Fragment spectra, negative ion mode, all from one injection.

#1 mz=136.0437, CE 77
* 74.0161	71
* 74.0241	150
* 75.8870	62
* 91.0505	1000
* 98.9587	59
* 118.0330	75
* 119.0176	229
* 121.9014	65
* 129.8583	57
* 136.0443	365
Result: Tentative composition C4H10NO2S-. Observed at 718 s.

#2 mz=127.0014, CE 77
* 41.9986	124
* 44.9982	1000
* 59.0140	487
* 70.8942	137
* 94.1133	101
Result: Likely salt cluster ion: C3H4O4Na-. (p = 0.97). Observed at 718 s.

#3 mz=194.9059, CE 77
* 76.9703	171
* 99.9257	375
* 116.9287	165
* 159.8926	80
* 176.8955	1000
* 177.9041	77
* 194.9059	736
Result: Likely inorganic or metal-containing ion. (p = 0.80). Observed at 720 s.

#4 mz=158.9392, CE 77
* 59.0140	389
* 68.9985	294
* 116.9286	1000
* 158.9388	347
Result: Likely inorganic or metal-containing ion. This scan alone may not settle the call. (p = 0.78). Observed at 720 s.

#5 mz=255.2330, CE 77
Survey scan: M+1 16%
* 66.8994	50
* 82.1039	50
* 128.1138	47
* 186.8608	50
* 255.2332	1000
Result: Composition C16H31O2-; not identified further. Observed at 720 s.

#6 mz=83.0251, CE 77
* 41.0146	317
* 52.0384	82
* 68.0018	91 "C2N2O-•"
* 77.9734	72
* 83.0252	1000 "precursor"
Result: C3H3N2O-; most likely C3H4N2O as [M-H]-. No structure assigned. (p = 0.80). Observed at 720 s.
Ranked candidates for C3H4N2O [M-H]-: 1,3-Dihydroimidazol-2-one, O=c1[nH]cc[nH]1, p=28%; Cyanoacetamide, N#CCC(N)=O, p=5%; other, p=67%

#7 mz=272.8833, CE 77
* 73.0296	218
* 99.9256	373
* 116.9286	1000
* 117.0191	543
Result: Likely inorganic or metal-containing ion. (p = 0.80) The spectrum may be mixed. Observed at 721 s.

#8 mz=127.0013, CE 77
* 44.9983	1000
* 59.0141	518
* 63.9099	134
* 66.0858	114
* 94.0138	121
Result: Likely salt cluster ion: C3H4O4Na-. This scan alone may not settle the call. (p = 0.95). Observed at 722 s.

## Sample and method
Organism or sample type: Escherichia coli
Mass spectrometer: Thermo Orbitrap Exploris 240
This injection: time: 2 h; material: bacterial cell pellet; strain: clinical isolate; treatment: untreated growth control; timepoint: 2h; sample source: E coli bacteria medium supernatant
Title: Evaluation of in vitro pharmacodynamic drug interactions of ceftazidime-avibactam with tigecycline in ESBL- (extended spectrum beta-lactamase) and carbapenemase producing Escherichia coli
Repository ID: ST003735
